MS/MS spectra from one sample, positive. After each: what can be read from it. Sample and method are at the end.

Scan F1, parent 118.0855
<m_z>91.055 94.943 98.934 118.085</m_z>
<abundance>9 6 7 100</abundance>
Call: Best ion formula, uncertain: C5H12NO2+. RT = 447 s

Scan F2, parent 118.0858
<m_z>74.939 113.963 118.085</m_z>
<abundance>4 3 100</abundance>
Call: Best ion formula, uncertain: C5H12NO2+. This scan alone may not settle the call. RT = 448 s

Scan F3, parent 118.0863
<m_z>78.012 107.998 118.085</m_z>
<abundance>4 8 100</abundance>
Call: The ion is C5H12NO2+. This scan alone may not settle the call. RT = 449 s

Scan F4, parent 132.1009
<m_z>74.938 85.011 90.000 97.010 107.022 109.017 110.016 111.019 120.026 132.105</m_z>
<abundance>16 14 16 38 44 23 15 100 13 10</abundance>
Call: The ion is C6H14NO2+. This scan alone may not settle the call. Some main peaks are unassigned, so the spectrum may be mixed. RT = 459 s

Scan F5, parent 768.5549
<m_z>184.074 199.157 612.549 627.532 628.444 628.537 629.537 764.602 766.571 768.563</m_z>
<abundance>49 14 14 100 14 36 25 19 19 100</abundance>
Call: Precursor loses C2H8NO4P to 627.532. RT = 464 s

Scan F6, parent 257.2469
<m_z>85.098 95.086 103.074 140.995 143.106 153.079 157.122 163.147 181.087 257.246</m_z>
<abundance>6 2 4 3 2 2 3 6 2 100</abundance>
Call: Likely formula C16H32O2 ([M+H]+, ion C16H33O2+). RT = 466 s

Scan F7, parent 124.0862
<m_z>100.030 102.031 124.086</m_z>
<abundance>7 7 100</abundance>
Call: Best ion formula, uncertain: C6H10N3+. This scan alone may not settle the call. RT = 466 s

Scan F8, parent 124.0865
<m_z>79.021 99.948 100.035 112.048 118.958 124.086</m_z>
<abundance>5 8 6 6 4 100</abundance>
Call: Best ion formula, uncertain: C6H10N3+. RT = 468 s

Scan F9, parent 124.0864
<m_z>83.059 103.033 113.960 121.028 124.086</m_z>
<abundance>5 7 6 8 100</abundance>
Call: Best ion formula, uncertain: C6H10N3+. This scan alone may not settle the call. RT = 469 s

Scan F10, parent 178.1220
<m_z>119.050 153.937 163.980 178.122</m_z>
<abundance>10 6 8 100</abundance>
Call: Best ion formula, uncertain: C11H16NO+. RT = 469 s

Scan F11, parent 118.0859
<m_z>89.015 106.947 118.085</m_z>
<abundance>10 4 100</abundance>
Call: Best ion formula, uncertain: C5H12NO2+. This scan alone may not settle the call. RT = 471 s

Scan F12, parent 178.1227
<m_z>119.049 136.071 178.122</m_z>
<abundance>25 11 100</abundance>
<ann>"C8H7O+" "" "C11H16NO+ (precursor)"</ann>
Call: The ion is C11H16NO+. This scan alone may not settle the call. Estimated probability 0.94. RT = 471 s

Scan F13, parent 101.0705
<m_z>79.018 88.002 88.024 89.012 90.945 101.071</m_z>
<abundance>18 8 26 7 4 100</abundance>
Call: Best ion formula, uncertain: C4H9N2O+. RT = 472 s

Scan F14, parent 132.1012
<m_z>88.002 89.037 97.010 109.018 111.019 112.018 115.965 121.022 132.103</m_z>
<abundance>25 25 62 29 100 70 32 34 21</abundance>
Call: Best ion formula, uncertain: C6H14NO2+. Some main peaks are unassigned, so the spectrum may be mixed. RT = 474 s

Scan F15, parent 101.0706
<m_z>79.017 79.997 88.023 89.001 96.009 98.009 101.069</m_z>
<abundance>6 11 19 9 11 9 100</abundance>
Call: Best ion formula, uncertain: C4H9N2O+. RT = 476 s

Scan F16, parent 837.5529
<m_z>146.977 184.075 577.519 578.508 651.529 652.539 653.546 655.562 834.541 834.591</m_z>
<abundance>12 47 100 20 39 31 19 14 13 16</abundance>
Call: Unassigned. RT = 477 s

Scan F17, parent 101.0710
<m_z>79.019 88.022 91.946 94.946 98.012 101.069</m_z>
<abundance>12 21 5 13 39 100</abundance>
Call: The ion is C4H9N2O+. This scan alone may not settle the call. RT = 478 s

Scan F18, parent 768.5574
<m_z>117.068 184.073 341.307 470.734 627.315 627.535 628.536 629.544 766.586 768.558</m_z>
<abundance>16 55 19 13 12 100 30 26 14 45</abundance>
<ann>"" "C5H15NO4P+" "C24H39N+•" "" "" "C41H71O4+" "" "" "" "C43H79NO8P+ (precursor)"</ann>
Call: Best ion formula, uncertain: C43H79NO8P+. Estimated probability 0.58. RT = 480 s

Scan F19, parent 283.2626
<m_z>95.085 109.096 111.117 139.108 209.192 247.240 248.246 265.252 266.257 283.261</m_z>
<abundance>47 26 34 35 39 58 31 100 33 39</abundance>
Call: The ion is C18H35O2+. Possibly formed in the source. Some main peaks are unassigned, so the spectrum may be mixed. RT = 481 s

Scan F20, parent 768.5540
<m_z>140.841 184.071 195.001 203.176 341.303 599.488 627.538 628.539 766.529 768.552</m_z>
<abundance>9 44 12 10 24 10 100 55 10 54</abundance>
<ann>"" "C5H15NO4P+" "" "" "C21H41O3+" "" "" "C37H75NO4P+" "" "C43H79NO8P+ (precursor)"</ann>
Call: The ion is C43H79NO8P+. Estimated probability 1.00. RT = 481 s

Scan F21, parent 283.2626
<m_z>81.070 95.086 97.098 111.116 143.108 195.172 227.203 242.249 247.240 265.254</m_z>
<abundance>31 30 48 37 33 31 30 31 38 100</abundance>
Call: The ion is C18H35O2+. Possibly formed in the source. Some main peaks are unassigned, so the spectrum may be mixed. RT = 482 s

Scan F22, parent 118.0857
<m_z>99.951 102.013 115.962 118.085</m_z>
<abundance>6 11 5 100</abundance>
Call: Best ion formula, uncertain: C5H12NO2+. RT = 483 s

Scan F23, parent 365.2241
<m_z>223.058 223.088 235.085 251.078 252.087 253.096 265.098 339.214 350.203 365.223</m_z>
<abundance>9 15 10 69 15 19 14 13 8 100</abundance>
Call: Best ion formula, uncertain: C23H29N2O2+. RT = 484 s

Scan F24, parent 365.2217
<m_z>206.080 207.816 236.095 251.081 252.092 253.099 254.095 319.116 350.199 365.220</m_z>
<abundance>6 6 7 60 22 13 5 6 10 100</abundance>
<ann>"" "" "" "C15H11N2O2+" "" "" "" "" "C22H26N2O2+•" "C23H29N2O2+ (precursor)"</ann>
Call: Likely formula C23H28N2O2 ([M+H]+, ion C23H29N2O2+). Estimated probability 0.81. RT = 485 s.
Chance of each structure for C23H28N2O2 [M+H]+: 1-(butylamino)-4-(3-methylbutylamino)anthracene-9,10-dione, CCCCNc1ccc(NCCC(C)C)c2c1C(=O)c1ccccc1C2=O, p=0.15; 1-(methylamino)-4-(octylamino)anthracene-9,10-dione, CCCCCCCCNc1ccc(NC)c2c1C(=O)c1ccccc1C2=O, p=0.08; CCCCCNc1ccc(NCCCC)c2c1C(=O)c1ccccc1C2=O (in silico), p=0.03; something else, p=0.74

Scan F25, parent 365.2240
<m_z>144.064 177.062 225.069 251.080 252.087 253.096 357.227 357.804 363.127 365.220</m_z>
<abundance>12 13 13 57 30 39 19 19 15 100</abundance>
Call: Best ion formula, uncertain: C23H29N2O2+. This scan alone may not settle the call. RT = 487 s

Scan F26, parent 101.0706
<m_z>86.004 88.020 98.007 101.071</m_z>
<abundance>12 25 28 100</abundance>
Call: Likely formula C4H8N2O ([M+H]+, ion C4H9N2O+). RT = 487 s

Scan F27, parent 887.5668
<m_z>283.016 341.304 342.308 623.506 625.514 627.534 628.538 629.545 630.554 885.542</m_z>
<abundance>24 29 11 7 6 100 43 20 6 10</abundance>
<ann>"C15H8O4P+" "C21H41O3+" "" "C34H71O9+" "" "C41H71O4+" "" "C41H73O4+" "" ""</ann>
Call: Tentatively the lipid PI 38:4 (C47H83O13P, [M+H]+). This scan alone may not settle the call. Estimated probability 0.69. RT = 488 s

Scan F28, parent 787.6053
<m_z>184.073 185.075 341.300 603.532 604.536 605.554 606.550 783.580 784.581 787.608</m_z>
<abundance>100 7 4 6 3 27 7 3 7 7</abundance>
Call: The ion is C44H85NO8P+. Class: Glycerophospholipids. What was isolated is the M+1 isotope of that ion. Estimated probability 0.95. RT = 489 s

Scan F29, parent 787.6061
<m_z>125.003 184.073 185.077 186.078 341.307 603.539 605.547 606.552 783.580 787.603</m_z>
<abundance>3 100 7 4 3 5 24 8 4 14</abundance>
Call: The ion is C44H85NO8P+. Class: Glycerophospholipids. What was isolated is the M+1 isotope of that ion. Estimated probability 0.95. RT = 492 s

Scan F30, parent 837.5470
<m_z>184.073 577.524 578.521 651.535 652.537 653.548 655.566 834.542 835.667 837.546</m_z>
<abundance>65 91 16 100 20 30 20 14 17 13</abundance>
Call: No confident match or formula. RT = 496 s

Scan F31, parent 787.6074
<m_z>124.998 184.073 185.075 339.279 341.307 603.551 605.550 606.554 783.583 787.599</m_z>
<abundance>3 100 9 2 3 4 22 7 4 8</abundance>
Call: The ion is C44H85NO8P+. What was isolated is the M+1 isotope of that ion. Estimated probability 0.92. RT = 496 s

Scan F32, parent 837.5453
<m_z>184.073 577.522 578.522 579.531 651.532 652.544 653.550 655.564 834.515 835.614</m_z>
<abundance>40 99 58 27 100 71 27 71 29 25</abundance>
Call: Likely the lipid PS 40:6 (C46H78NO10P, [M+H]+). What was isolated is the M+1 isotope of that ion. Estimated probability 0.71. RT = 498 s

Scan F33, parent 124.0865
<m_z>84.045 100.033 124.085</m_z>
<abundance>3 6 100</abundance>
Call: Best ion formula, uncertain: C6H10N3+. This scan alone may not settle the call. RT = 498 s

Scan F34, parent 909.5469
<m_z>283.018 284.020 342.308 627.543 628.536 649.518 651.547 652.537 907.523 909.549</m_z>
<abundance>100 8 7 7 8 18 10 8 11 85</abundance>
<ann>"C6H13NaO9P+" "" "" "" "" "" "" "" "" "C47H83NaO13P+ (precursor)"</ann>
Call: Likely the lipid PI 38:4 (C47H83O13P, [M+Na]+). Estimated probability 0.75. RT = 500 s

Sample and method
MS platform: maXis
Run type: pooled QC
Title: CalTech murine model autism study 1st set
